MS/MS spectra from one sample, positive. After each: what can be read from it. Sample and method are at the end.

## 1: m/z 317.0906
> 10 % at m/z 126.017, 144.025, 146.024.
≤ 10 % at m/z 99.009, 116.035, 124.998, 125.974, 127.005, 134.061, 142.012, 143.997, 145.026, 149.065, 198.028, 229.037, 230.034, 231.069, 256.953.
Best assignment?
By mass alone: 142.012 C5H4NO4+, 99.009 C4H3O3+. Observed at 67 s.

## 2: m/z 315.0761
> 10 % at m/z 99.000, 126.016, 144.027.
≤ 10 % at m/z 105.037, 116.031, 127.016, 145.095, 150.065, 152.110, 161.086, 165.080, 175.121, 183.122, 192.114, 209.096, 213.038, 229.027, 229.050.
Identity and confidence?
Ranked ion formulas (unconfirmed): C11H15N4O5S+ (89% of fragment height). Observed at 69 s.

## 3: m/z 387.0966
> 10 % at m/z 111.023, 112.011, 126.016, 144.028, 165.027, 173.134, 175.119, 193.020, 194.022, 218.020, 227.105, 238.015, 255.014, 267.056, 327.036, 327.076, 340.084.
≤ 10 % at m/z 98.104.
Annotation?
Neutral losses: C2H4O2 to 327.076. Ranked ion formulas (unconfirmed): C14H19N4O7S+ (92% of fragment height). Observed at 163 s.

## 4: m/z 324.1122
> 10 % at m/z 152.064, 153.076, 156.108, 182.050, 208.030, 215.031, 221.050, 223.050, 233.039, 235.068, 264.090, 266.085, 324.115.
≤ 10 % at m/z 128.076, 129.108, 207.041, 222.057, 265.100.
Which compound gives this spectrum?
Neutral losses: C2H4O2 to 264.090. Observed at 165 s.

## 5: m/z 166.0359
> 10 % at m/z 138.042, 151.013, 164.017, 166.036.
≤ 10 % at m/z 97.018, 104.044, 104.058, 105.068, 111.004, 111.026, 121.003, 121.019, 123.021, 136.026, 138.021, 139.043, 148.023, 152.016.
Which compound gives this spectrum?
Neutral losses: CO to 138.042, CH2O to 136.026. Observed at 176 s.

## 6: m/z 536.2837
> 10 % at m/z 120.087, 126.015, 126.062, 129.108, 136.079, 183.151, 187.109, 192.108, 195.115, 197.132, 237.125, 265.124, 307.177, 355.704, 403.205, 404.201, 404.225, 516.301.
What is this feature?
Unknown. Observed at 179 s.

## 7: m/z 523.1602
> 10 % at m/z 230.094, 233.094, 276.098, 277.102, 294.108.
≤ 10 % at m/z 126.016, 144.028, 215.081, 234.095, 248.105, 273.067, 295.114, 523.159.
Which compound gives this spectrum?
Ranked ion formulas (unconfirmed): C29H23N4O6+ (100% of fragment height). Observed at 183 s.

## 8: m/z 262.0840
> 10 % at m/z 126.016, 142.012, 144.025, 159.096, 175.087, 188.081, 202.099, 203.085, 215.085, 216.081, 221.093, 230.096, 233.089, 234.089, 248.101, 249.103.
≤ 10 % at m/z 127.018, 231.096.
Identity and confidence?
Neutral losses: CO to 234.089. By mass alone: 142.012 C5H4NO4+. Observed at 183 s.

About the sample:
Source given for the study: animalia
Acquired on: maXis
Preparation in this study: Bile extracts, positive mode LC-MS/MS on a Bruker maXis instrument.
Material: bile
Method: positive mode LC-MS/MS, maXis
Dataset: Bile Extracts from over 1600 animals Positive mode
Keywords: Bile Acids, Animals, Bile Salts
